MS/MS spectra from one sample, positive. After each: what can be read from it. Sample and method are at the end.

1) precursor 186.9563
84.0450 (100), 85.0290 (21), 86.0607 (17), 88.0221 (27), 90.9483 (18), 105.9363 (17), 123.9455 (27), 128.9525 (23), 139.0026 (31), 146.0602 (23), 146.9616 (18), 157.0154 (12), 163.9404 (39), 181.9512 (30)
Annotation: Likely inorganic or metal-containing ion. Retention time: 0.9 min.

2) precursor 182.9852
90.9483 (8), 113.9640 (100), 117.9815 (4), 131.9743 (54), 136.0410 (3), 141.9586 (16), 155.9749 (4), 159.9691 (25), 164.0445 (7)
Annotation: Likely inorganic or metal-containing ion. Retention time: 1.3 min.

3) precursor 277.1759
87.0446 (55, C4H7O2+), 149.0253 (6), 149.0761 (6), 158.0812 (11, C7H12NO3+), 172.0967 (100, C8H14NO3+), 173.1025 (9)
Annotation: Tentative composition C12H25N2O5+. Retention time: 1.5 min.

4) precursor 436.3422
100.1267 (6), 147.0462 (6), 149.0233 (100, C8H5O3+), 150.0276 (11), 167.0362 (25), 170.8667 (5), 233.2531 (7)
Annotation: Likely formula C26H42O4 ([M+NH4]+, ion C26H46NO4+). Retention time: 1.2 min.
Possible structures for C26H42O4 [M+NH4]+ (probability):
  Dinonyl phthalate, CCCCCCCCCOC(=O)c1ccccc1C(=O)OCCCCCCCCC, p=10%
  dinonan-2-yl benzene-1,3-dicarboxylate, CCCCCCCC(C)OC(=O)c1cccc(C(=O)OC(C)CCCCCCC)c1, p=3%
  Di(2,6-dimethyl-4-heptyl) phthalate, CC(C)CC(CC(C)C)OC(=O)c1ccccc1C(=O)OC(CC(C)C)CC(C)C, p=3%
  something else, p=84%

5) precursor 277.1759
87.0446 (61, C4H7O2+), 149.0255 (9), 158.0828 (8), 158.9964 (13), 163.0413 (8), 164.0363 (20), 172.0968 (100, C8H14NO3+), 173.1006 (12), 177.0092 (9), 186.9939 (5), 197.9846 (21), 211.9671 (6), 215.9989 (6), 225.9827 (6)
Annotation: Tentative composition C12H25N2O5+. This scan alone may not settle the call. Retention time: 0.9 min.

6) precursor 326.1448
85.0290 (69, C4H5O2+), 87.0092 (22), 89.0612 (20), 97.0299 (22), 99.0451 (7, C5H7O2+), 105.0186 (100, C3H5O4+), 109.0299 (17), 127.0391 (85, C6H7O3+), 133.0874 (8), 145.0512 (26), 159.0305 (8), 163.0406 (6), 231.0539 (18), 283.1800 (18)
Annotation: Likely formula C12H20O9 ([M+NH4]+, ion C12H24NO9+). This scan alone may not settle the call. Retention time: 1.2 min.
Possible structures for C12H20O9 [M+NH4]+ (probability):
  CC(C)OC1OC(COC(=O)CC(=O)O)C(O)C(O)C1O (in silico), p=11%
  CCCOC1OC(COC(=O)CC(=O)O)C(O)C(O)C1O (in silico), p=4%
  something else, p=85%

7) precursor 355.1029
135.0442 (4), 145.0303 (7), 147.0441 (22, C9H7O2+ coumaroyl acylium), 163.0390 (100, C9H7O3+ caffeoyl acylium), 164.0425 (13)
Annotation: Likely Chlorogenic Acid, O=C(C=Cc1ccc(O)c(O)c1)OC1CC(O)(C(=O)O)CC(O)C1O (C16H18O9, [M+H]+). Retention time: 1.6 min.
Possible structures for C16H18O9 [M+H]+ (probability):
  Chlorogenic Acid, O=C(C=Cc1ccc(O)c(O)c1)OC1CC(O)(C(=O)O)CC(O)C1O, p=84%
  Cryptochlorogenic acid, O=C(C=Cc1ccc(O)c(O)c1)OC1C(O)CC(O)(C(=O)O)CC1O, p=4%
  something else, p=12%

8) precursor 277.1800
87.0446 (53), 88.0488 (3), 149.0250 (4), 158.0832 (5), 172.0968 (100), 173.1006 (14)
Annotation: Tentative composition C17H25O3+. Possibly formed in the source. Some main peaks are unassigned, so the spectrum may be mixed. Retention time: 1.2 min.

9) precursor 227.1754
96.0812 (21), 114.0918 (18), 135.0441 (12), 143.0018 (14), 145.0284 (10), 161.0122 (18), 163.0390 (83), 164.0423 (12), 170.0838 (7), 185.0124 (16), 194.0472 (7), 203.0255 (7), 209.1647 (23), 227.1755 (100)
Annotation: Tentative composition C12H23N2O2+. Some main peaks are unassigned, so the spectrum may be mixed. Retention time: 0.9 min.

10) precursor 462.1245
180.0672 (4), 208.0604 (100, C10H10NO4+), 209.0642 (11), 282.0607 (25, C12H12NO7+), 283.0694 (6)
Annotation: Tentative composition C18H24NO13+. Retention time: 1.5 min.

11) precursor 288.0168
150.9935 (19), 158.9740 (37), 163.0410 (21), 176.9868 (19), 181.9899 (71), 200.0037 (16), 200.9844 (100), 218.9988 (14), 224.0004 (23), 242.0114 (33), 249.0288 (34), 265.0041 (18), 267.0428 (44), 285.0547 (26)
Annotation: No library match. No confident formula. Mass differences fit CH2O2 to 242.0114, CH2O2 + H2O to 224.0004, C5H7NO3 to 158.9740. Retention time: 1.2 min.

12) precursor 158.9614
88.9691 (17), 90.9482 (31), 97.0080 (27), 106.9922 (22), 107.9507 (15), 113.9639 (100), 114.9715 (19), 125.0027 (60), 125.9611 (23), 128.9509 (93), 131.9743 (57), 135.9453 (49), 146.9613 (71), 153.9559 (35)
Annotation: Likely inorganic or metal-containing ion. Retention time: 1.3 min.

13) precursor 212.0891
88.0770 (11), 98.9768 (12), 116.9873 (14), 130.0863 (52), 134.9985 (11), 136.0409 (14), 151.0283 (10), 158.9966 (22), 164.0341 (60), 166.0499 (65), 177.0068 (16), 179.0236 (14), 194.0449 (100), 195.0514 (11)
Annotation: Tentative composition C8H15NNaO4+. Some main peaks are unassigned, so the spectrum may be mixed. Retention time: 1.0 min.

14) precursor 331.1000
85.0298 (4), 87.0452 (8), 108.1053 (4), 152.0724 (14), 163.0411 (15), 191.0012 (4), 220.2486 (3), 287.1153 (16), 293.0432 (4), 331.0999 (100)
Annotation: Composition C12H20NaO9+; not identified further. This scan alone may not settle the call. Retention time: 1.2 min.

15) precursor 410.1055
92.0056 (5), 159.9899 (5), 163.0405 (9), 185.0441 (8, C8H9O5+), 210.8727 (5), 231.0121 (7, C6H8NaO8+), 248.0531 (35, C10H11NNaO5+), 410.1059 (100, C16H21NNaO10+ (precursor))
Annotation: Likely formula C16H21NO10 ([M+Na]+, ion C16H21NNaO10+). This scan alone may not settle the call. Retention time: 1.0 min.
Possible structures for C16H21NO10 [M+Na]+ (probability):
  COc1ccc2c(c1OC)OC(OC1OC(CO)C(O)C(O)C1O)C(=O)N2, p=38%
  CON1C(=O)C(OC2OC(CO)C(O)C(O)C2O)Oc2cc(CO)ccc21, p=3%
  something else, p=59%

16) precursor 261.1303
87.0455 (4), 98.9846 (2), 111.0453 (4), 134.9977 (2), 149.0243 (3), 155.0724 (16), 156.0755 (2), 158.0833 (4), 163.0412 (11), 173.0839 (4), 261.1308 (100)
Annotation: Composition C10H22NaO6+; not identified further. This ion alone may not settle the call. Retention time: 1.1 min.

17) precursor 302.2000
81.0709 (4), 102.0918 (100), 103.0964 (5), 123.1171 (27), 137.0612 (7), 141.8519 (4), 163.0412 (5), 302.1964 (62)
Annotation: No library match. No confident formula. Small ions: 123.1171 C9H15+, 102.0918 C5H12NO+. Retention time: 0.9 min.

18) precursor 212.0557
98.9767 (3), 130.0864 (21), 138.0565 (3), 151.0263 (13, C7H5NO3+•), 164.0365 (21), 166.0499 (64, C8H8NO3+), 167.0557 (6), 169.0390 (3), 179.0213 (17, C8H5NO4+•), 194.0195 (3), 194.0448 (100, C9H8NO4+), 195.0482 (11)
Annotation: Likely formula C9H9NO5 ([M+H]+, ion C9H10NO5+). This scan alone may not settle the call. Retention time: 1.2 min.
Possible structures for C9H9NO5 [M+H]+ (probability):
  DIMBOA, COc1ccc2c(c1)OC(O)C(=O)N2O, p=50%
  N-hydroxy-N-(2-hydroxy-4-methoxyphenyl)-2-oxoacetamide, COc1ccc(N(O)C(=O)C=O)c(O)c1, p=4%
  something else, p=46%

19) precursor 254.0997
87.0446 (51, C4H7O2+), 89.0613 (12), 133.0877 (7), 145.0362 (8), 163.0414 (12), 169.0346 (51), 172.0969 (100, C8H14NO3+), 173.1002 (12), 186.1129 (11, C9H16NO3+), 187.0452 (28), 194.0819 (7, C10H12NO3+), 239.1531 (7), 251.0654 (7), 254.0998 (17, C10H17NNaO5+ (precursor))
Annotation: Likely formula C10H17NO5 ([M+Na]+, ion C10H17NNaO5+). This scan alone may not settle the call. Retention time: 1.1 min.
Possible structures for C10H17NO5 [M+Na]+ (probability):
  2-[acetyl(2-acetyloxyethyl)amino]ethyl acetate, CC(=O)OCCN(CCOC(C)=O)C(C)=O, p=29%
  something else, p=71%

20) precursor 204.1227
87.0446 (75, C4H7O2+), 101.0602 (87, C5H9O2+), 118.0669 (9), 130.0864 (35, C6H12NO2+), 143.0033 (10), 144.0829 (12), 144.1019 (19, C7H14NO2+), 146.0600 (69), 158.0813 (31, C7H12NO3+), 161.0143 (12), 163.0389 (38), 185.0149 (10), 188.0706 (100), 204.1258 (16, C9H18NO4+ (precursor))
Annotation: Tentative composition C9H18NO4+. Retention time: 1.0 min.

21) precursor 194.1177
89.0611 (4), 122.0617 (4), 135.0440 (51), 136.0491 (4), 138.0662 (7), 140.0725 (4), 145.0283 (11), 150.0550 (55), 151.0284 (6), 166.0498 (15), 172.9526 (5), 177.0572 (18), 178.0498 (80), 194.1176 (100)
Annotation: Tentative composition C11H16NO2+. Retention time: 1.3 min.

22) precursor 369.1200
95.0504 (6), 111.0455 (6), 129.0557 (3), 133.0285 (10, C8H5O2+), 139.0408 (7), 145.0285 (38, C9H5O2+), 146.0336 (3), 151.0410 (7), 161.0252 (8), 163.0389 (25, C9H7O3+), 177.0546 (100, C10H9O3+), 178.0583 (14), 179.0364 (18), 207.0659 (11, C11H11O4+)
Annotation: Likely 3-O-Feruloylquinic acid, COc1cc(C=CC(=O)OC2CC(O)(C(=O)O)CC(O)C2O)ccc1O or a close isomer (C17H20O9, [M+H]+). Retention time: 1.0 min.
Possible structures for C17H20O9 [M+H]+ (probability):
  4-Feruloylquinic acid, COc1cc(C=CC(=O)OC2C(O)CC(O)(C(=O)O)CC2O)ccc1O, p=9%
  3-O-Feruloylquinic acid, COc1cc(C=CC(=O)OC2CC(O)(C(=O)O)CC(O)C2O)ccc1O, p=8%
  COc1ccc(C=CC(=O)OC2C(O)CC(O)(C(=O)O)CC2O)cc1O, p=3%
  something else, p=80%

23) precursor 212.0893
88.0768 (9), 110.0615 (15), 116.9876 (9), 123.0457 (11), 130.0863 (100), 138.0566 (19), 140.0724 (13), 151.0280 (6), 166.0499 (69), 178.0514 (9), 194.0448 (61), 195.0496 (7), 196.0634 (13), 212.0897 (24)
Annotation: Likely formula C8H15NO4 ([M+Na]+, ion C8H15NNaO4+). Some main peaks are unassigned, so the spectrum may be mixed. Retention time: 1.3 min.

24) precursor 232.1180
85.0298 (4), 86.0614 (5), 87.0446 (100, C4H7O2+), 88.0488 (6), 130.0868 (6, C6H12NO2+), 158.0833 (5), 158.9985 (4), 171.0678 (5), 172.0967 (61, C8H14NO3+), 173.1007 (7), 177.0094 (5), 208.0608 (12)
Annotation: Tentative composition C10H18NO5+. This ion alone may not settle the call. Retention time: 1.2 min.

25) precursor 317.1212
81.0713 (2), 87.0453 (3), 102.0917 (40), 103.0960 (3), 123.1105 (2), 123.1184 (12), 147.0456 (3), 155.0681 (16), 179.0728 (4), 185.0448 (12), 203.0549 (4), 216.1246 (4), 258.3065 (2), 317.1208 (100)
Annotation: Likely formula C12H22O8 ([M+Na]+, ion C12H22NaO8+). Retention time: 1.6 min.

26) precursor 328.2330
89.0602 (90, C4H9O2+), 133.0860 (62, C6H13O3+), 134.0911 (10), 150.9933 (12), 163.0410 (7), 169.0034 (4), 177.1147 (27, C11H15NO+•), 195.1258 (3), 264.9912 (9), 283.0020 (12), 283.1468 (5), 283.1750 (100, C12H27O7+), 284.1778 (25), 328.2373 (4, C14H34NO7+ (precursor))
Annotation: Tentative composition C14H34NO7+. This scan alone may not settle the call. Retention time: 1.6 min.

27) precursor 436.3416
82.8841 (6), 90.1073 (6), 97.1359 (5), 108.0256 (6), 138.9185 (7), 149.0234 (100, C8H5O3+), 150.0284 (8), 152.8082 (7), 167.0350 (8, C8H7O4+), 252.9686 (12), 330.9805 (11), 385.8249 (7), 416.7393 (7)
Annotation: Tentative composition C26H46NO4+. This scan alone may not settle the call. Retention time: 0.9 min.
Possible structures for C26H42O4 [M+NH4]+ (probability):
  Dinonyl phthalate, CCCCCCCCCOC(=O)c1ccccc1C(=O)OCCCCCCCCC, p=13%
  2-octadecoxycarbonylbenzoic acid, CCCCCCCCCCCCCCCCCCOC(=O)c1ccccc1C(=O)O, p=4%
  Octyl decyl phthalate, CCCCCCCCCCOC(=O)c1ccccc1C(=O)OCCCCCCCC, p=3%
  something else, p=80%

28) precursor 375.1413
85.0298 (4), 147.0458 (4), 150.0549 (10, C8H8NO2+), 163.0409 (5), 166.0501 (8, C8H8NO3+), 178.0498 (100, C9H8NO3+), 179.0532 (10), 194.0451 (6, C9H8NO4+), 195.0509 (3), 196.0608 (19, C9H10NO4+), 231.0144 (3)
Annotation: Likely HMBOA + O-Hex, COc1ccc2c(c1)OC(OC1OC(CO)C(O)C(O)C1O)C(=O)N2 or a close isomer (C15H19NO9, [M+NH4]+). Retention time: 1.5 min.
Possible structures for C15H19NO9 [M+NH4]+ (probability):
  HMBOA + O-Hex, COc1ccc2c(c1)OC(OC1OC(CO)C(O)C(O)C1O)C(=O)N2, p=71%
  CON1C(=O)C(OC2OC(CO)C(O)C(O)C2O)Oc2ccccc21, p=5%
  COc1ccc2c(c1)OC(C1OC(CO)C(O)C(O)C1O)C(=O)N2O, p=4%
  something else, p=20%

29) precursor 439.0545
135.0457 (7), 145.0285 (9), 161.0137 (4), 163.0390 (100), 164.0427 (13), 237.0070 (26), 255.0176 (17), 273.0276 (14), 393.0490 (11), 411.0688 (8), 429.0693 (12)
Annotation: Probably not a sample metabolite as such: calcium adduct ion, CaC17H19O11+. Retention time: 1.1 min.

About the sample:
Organism: Zea mays
Mass spectrometer: Q-Exactive
This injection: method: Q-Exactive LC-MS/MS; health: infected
Project: 3D-Maize I
Tags: Maize, Metabolomics, LC-MS/MS
MassIVE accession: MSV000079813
